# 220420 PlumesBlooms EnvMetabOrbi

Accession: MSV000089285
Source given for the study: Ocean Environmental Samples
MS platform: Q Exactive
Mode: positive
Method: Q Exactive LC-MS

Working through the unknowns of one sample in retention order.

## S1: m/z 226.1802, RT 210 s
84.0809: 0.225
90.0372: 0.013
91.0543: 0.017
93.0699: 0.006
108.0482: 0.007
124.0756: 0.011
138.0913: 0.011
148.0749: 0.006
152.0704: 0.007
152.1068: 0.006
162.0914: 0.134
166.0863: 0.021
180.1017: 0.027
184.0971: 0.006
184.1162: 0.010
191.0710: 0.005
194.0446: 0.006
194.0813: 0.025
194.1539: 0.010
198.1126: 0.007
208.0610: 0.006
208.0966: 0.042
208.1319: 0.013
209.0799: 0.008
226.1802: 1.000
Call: Tentative composition C13H24NO2+.

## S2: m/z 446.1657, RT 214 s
89.0598: 0.465 C4H9O2+
103.0390: 0.334 C4H7O3+
133.0859: 0.278
217.0854: 0.291 C13H13O3+
231.1015: 0.274 C14H15O3+
243.1020: 0.254 C15H15O3+
259.0964: 0.267
273.1125: 0.295 C16H17O4+
287.0917: 0.269 C16H15O5+
301.1071: 0.496 C17H17O5+
305.1024: 0.337 C16H17O6+
319.1176: 0.503 C17H19O6+
329.1019: 0.404 C18H17O6+
329.1387: 0.409
333.0973: 0.353 C17H17O7+
347.1122: 0.787 C18H19O7+ (CH9NO4 lost)
347.1495: 0.448
351.1070: 0.379 C17H19O8+ (C2H9NO3 lost)
357.1339: 0.272
365.1230: 0.866 C18H21O8+ (CH7NO3 lost)
375.1066: 0.524 C19H19O8+ (H9NO3 lost)
375.1447: 0.506
383.1348: 0.427 C18H23O9+ (CH5NO2 lost)
393.1174: 0.986 C19H21O9+ (2 H2O + NH3 lost)
393.1555: 0.712
411.1242: 1.000
411.1695: 0.302
429.1327: 0.263
Call: Likely formula C19H24O11 ([M+NH4]+, ion C19H28NO11+). Estimated probability 0.90.

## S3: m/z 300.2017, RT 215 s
87.0441: 1.000 C4H7O2+
131.0703: 0.185 C6H11O3+
219.1226: 0.236 C10H19O5+ (C2H11NO2 lost)
237.1332: 0.053 C10H21O6+ (C2H9NO lost)
265.1069: 0.022
Call: Tentatively Hexaethylene glycol, OCCOCCOCCOCCOCCOCCO (C12H26O7, [M+NH4]+). Estimated probability 0.61.
Candidates for C12H26O7 [M+NH4]+, with the chance of each: Hexaethylene glycol, OCCOCCOCCOCCOCCOCCO, p=0.61; something else, p=0.39

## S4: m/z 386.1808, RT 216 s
201.0910: 0.180 C13H13O2+
203.1063: 0.175 C13H15O2+
215.1071: 0.233
227.1075: 0.184 C15H15O2+
231.1013: 0.243
241.1225: 0.214 C16H17O2+
243.1019: 0.186 C15H15O3+
245.1174: 0.242 C15H17O3+
259.0967: 0.315 C15H15O4+
259.1328: 0.263 C16H19O3+
261.1123: 0.187 C15H17O4+
269.1172: 0.230 C17H17O3+
273.1122: 0.214 C16H17O4+
277.1075: 0.240 C15H17O5+
287.0917: 0.334 C16H15O5+ (C2H13NO3 lost)
287.1277: 0.505 C17H19O4+ (CH9NO4 lost)
305.1020: 0.575 C16H17O6+ (C2H11NO2 lost)
305.1385: 0.559 C17H21O5+ (CH7NO3 lost)
315.0858: 0.178
315.1226: 0.402 C18H19O5+ (H9NO3 lost)
323.1127: 0.491 C16H19O7+ (C2H9NO lost)
323.1490: 0.246 C17H23O6+ (CH5NO2 lost)
333.0966: 0.600
333.1335: 0.806 C18H21O6+ (2 H2O + NH3 lost)
351.1075: 1.000
351.1446: 0.988 C18H23O7+ (H2O + NH3 lost)
369.1179: 0.534
369.1555: 0.446 C18H25O8+ (NH3 lost)
Call: Likely formula C18H24O8 ([M+NH4]+, ion C18H28NO8+). Estimated probability 0.99.

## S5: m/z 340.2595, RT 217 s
96.0808: 0.224 C6H10N+
99.0442: 0.045 C5H7O2+
113.1074: 0.097 C6H13N2+
114.0914: 0.231 C6H12NO+
209.1651: 0.508 C12H21N2O+
217.0861: 0.032
226.1914: 0.059 C12H24N3O+
227.1756: 0.219 C12H23N2O2+
234.1126: 0.031
259.0969: 0.060
259.1331: 0.050
262.1070: 0.039
276.1242: 0.046
277.1082: 0.055
287.0915: 0.037
287.1280: 0.050
294.1340: 0.051
304.1190: 0.050
305.1032: 0.092
305.1399: 0.093
308.1086: 0.032
322.0924: 0.034
322.1295: 0.131
322.1664: 0.043
322.2491: 1.000 C18H32N3O2+ (H2O lost)
323.1153: 0.112
323.1530: 0.109
340.2590: 0.921 precursor
Call: Tentatively O=C1CCCCCNC(=O)CCCCCNC(=O)CCCCCN1 (C18H33N3O3, [M+H]+). Estimated probability 0.67.
Candidates, with the chance of each: O=C1CCCCCNC(=O)CCCCCNC(=O)CCCCCN1 as [M+H]+, p=0.67; 6-[6-(6-aminohexanoylamino)hexanoylamino]hexanoic acid, NCCCCCC(=O)NCCCCCC(=O)NCCCCCC(=O)O as [M+H-H2O]+, p=0.03; something else, p=0.30

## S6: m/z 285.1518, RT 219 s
79.0545: 0.024 C6H7+
85.0650: 0.023 C5H9O+
91.0543: 0.065 C7H7+
93.0700: 0.042 C7H9+
95.0492: 0.023 C6H7O+
97.0649: 0.043 C6H9O+
99.0441: 0.034 C5H7O2+
105.0700: 0.026 C8H9+
107.0856: 0.029 C8H11+
111.0806: 0.024 C7H11O+
113.0596: 0.024 C6H9O2+
117.0699: 0.026 C9H9+
119.0856: 0.153 C9H11+
131.0856: 0.038 C10H11+
133.1012: 0.036
135.0805: 0.022 C9H11O+
149.0962: 0.035 C10H13O+
152.0655: 0.028 C9H12S+•
159.1170: 0.045 C12H15+
177.1273: 0.033 C12H17O+
195.1378: 0.036 C12H19O2+ (C3H6OS lost)
203.1066: 0.023 C13H15O2+ (C2H10OS lost)
221.1168: 0.022 C13H17O3+ (C2H8S lost)
225.1310: 0.133 C13H21OS+ (C2H4O2 lost)
249.1128: 0.026
267.1234: 0.022
268.1169: 0.038
285.1523: 1.000 precursor
Call: Tentative composition C15H25O3S+. Estimated probability 0.85.

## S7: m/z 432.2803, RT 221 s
87.0442: 0.058 C4H7O2+
89.0598: 1.000 C4H9O2+ (*CCOCCO)
131.0703: 0.021
133.0859: 0.705
177.1122: 0.174 C8H17O4+ (*CCOCCOCCOCCO)
221.1384: 0.030
333.1335: 0.024
351.1068: 0.020
361.1284: 0.022
371.2280: 0.020
379.1391: 0.033
397.1115: 0.021
397.1496: 0.023
415.2538: 0.178 C18H39O10+ (NH3 lost)
Call: Likely Nonaethylene glycol, OCCOCCOCCOCCOCCOCCOCCOCCOCCO (C18H38O10, [M+NH4]+). Likely class: Organooxygen compounds. Estimated probability 0.88.
Candidates for C18H38O10 [M+NH4]+, with the chance of each: Nonaethylene glycol, OCCOCCOCCOCCOCCOCCOCCOCCOCCO, p=0.88; something else, p=0.12

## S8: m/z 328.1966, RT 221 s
87.0441: 0.023
89.0598: 0.262 C4H9O2+ (*CCOCCO)
103.0389: 0.022
117.0546: 1.000 C5H9O3+
133.0859: 0.155
161.0809: 0.074 C7H13O4+
177.1122: 0.048 C8H17O4+ (*CCOCCOCCOCCO)
311.1706: 0.160 C13H27O8+ (NH3 lost)
Call: Likely COC(=O)COCCOCCOCCOCCOCCO (C13H26O8, [M+NH4]+). Estimated probability 0.73.
Candidates for C13H26O8 [M+NH4]+, with the chance of each: COC(=O)COCCOCCOCCOCCOCCO, p=0.73; something else, p=0.27

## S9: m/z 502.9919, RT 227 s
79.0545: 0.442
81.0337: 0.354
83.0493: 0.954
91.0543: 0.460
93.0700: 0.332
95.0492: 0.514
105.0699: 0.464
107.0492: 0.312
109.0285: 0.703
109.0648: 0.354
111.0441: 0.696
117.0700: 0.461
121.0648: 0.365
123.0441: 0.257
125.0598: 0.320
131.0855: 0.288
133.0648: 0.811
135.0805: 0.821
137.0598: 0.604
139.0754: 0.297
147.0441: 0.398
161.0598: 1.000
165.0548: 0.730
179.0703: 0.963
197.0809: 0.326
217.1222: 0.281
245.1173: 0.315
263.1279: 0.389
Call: Low-mass fragments fit 139.0754 C8H11O2+, 137.0598 C8H9O2+, 135.0805 C9H11O+, 131.0855 C10H11+, 125.0598 C7H9O2+, 123.0441 C7H7O2+, 121.0648 C8H9O+, 117.0700 C9H9+, 111.0441 C6H7O2+, 109.0648 C7H9O+, 109.0285 C6H5O2+, 107.0492 C7H7O+, 105.0699 C8H9+, 95.0492 C6H7O+, 93.0700 C7H9+, 91.0543 C7H7+, 83.0493 C5H7O+, 81.0337 C5H5O+, 79.0545 C6H7+. Candidate ion formulas, none certain: C15H12NaO18+ (score 0.11, explains 96%).

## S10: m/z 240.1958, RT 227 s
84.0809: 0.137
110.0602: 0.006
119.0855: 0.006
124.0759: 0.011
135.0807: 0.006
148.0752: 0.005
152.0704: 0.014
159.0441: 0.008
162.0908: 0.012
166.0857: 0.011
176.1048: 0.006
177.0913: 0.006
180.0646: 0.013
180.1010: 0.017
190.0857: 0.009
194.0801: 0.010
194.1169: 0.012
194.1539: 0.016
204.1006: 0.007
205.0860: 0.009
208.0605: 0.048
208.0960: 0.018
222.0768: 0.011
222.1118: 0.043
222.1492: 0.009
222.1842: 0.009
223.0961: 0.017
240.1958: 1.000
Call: Tentative composition C14H26NO2+. The call may need more than this one scan.

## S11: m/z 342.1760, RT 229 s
80.0496: 0.405
83.0493: 0.074 C5H7O+
87.0441: 0.107 C4H7O2+
97.0648: 0.057 C6H9O+
98.0601: 0.243
103.0390: 0.257 C4H7O3+
103.0753: 0.078 C5H11O2+
111.0441: 0.059 C6H7O2+
117.0546: 1.000 C5H9O3+
118.0651: 0.063
125.0597: 0.076 C7H9O2+
143.0702: 0.061 C7H11O3+
158.0819: 0.091 C7H12NO3+
160.0756: 0.095 C10H10NO+
161.0808: 0.066 C7H13O4+
184.0604: 0.055 C8H10NO4+
210.1124: 0.076 C11H16NO3+
243.1015: 0.061
250.1300: 0.092
261.1119: 0.108
279.1227: 0.077
282.1335: 0.385
289.1069: 0.115
289.1431: 0.058
307.1176: 0.224
307.1541: 0.070
325.1245: 0.163
342.1751: 0.055 precursor
Call: Tentative composition C13H28NO9+. Estimated probability 0.70.

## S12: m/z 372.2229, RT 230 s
87.0442: 0.040
89.0598: 0.320 C4H9O2+
117.0546: 1.000 C5H9O3+
133.0860: 0.234
161.0811: 0.095 C7H13O4+
177.1127: 0.048 C8H17O4+
203.1068: 0.024
231.1017: 0.028
245.1174: 0.033
273.1140: 0.045
291.0887: 0.020
291.1247: 0.063
301.1093: 0.028
301.1455: 0.024
309.1358: 0.040
319.1200: 0.077
319.1561: 0.033
337.0927: 0.030
337.1310: 0.118
337.1665: 0.028
355.1423: 0.062
355.1992: 0.101
372.2203: 0.067 precursor
Call: Tentatively COC(=O)COCCOCCOCCOCCOCCOCCO or a related isomer (C15H30O9, [M+NH4]+). Estimated probability 0.52.
Candidates for C15H30O9 [M+NH4]+, with the chance of each: COC(=O)COCCOCCOCCOCCOCCOCCO, p=0.17; O=C(O)CCOCCOCCOCCOCCOCCOCCO, p=0.04; something else, p=0.79

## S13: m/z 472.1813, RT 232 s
95.0491: 0.234 C6H7O+
109.0649: 0.225 C7H9O+
111.0442: 0.250 C6H7O2+
227.1074: 0.243 C15H15O2+
241.1228: 0.227 C16H17O2+
271.0969: 0.216
285.1126: 0.324
299.1277: 0.251 C18H19O4+
313.1068: 0.289 C18H17O5+
317.1025: 0.216
327.1226: 0.408 C19H19O5+
331.1176: 0.370 C18H19O6+
345.1336: 0.381 C19H21O6+
355.1174: 0.386 C20H19O6+
355.1554: 0.256
359.1123: 0.306 C19H19O7+
363.1445: 0.221 C19H23O7+
373.1278: 0.750 C20H21O7+ (CH9NO4 lost)
373.1664: 0.315
377.1237: 0.296 C19H21O8+ (C2H9NO3 lost)
391.1390: 0.708 C20H23O8+ (CH7NO3 lost)
401.1143: 0.431
401.1697: 0.384
409.1535: 0.351
419.1294: 0.926
419.1759: 0.320
437.1421: 1.000
455.1577: 0.397
Call: Likely formula C21H26O11 ([M+NH4]+, ion C21H30NO11+). Estimated probability 0.96.

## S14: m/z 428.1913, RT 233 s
227.1073: 0.225 C15H15O2+
241.1224: 0.219
255.1018: 0.232
269.1175: 0.243 C17H17O3+
273.1124: 0.251
283.1328: 0.298 C18H19O3+
287.1276: 0.290 C17H19O4+
301.1070: 0.385 C17H17O5+
301.1436: 0.294 C18H21O4+
303.1230: 0.230 C17H19O5+
311.1278: 0.362 C19H19O4+
315.1224: 0.236 C18H19O5+
319.1176: 0.308 C17H19O6+
329.1018: 0.413 C18H17O6+ (C2H13NO3 lost)
329.1389: 0.602 C19H21O5+ (CH9NO4 lost)
333.0967: 0.225 C17H17O7+ (C3H13NO2 lost)
333.1341: 0.236 C18H21O6+ (C2H9NO3 lost)
347.1122: 0.693 C18H19O7+ (C2H11NO2 lost)
347.1495: 0.585 C19H23O6+ (CH7NO3 lost)
357.1334: 0.521 C20H21O6+ (H9NO3 lost)
365.1231: 0.450 C18H21O8+ (C2H9NO lost)
365.1615: 0.241
375.1061: 0.586
375.1445: 0.910 C20H23O7+ (2 H2O + NH3 lost)
393.1175: 1.000
393.1555: 0.948 C20H25O8+ (H2O + NH3 lost)
411.1193: 0.518
411.1782: 0.349
Call: Likely formula C20H26O9 ([M+NH4]+, ion C20H30NO9+). Estimated probability 0.96.

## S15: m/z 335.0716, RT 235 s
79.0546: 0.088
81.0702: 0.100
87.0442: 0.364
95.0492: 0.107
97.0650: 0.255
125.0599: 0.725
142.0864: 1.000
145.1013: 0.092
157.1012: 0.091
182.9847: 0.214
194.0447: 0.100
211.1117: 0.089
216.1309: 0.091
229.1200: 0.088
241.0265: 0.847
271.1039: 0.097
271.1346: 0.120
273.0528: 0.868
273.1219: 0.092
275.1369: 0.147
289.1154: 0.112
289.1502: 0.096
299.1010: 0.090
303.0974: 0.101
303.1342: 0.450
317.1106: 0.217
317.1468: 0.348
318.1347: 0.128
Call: Reads as metal adduct ion. Estimated probability 0.54.
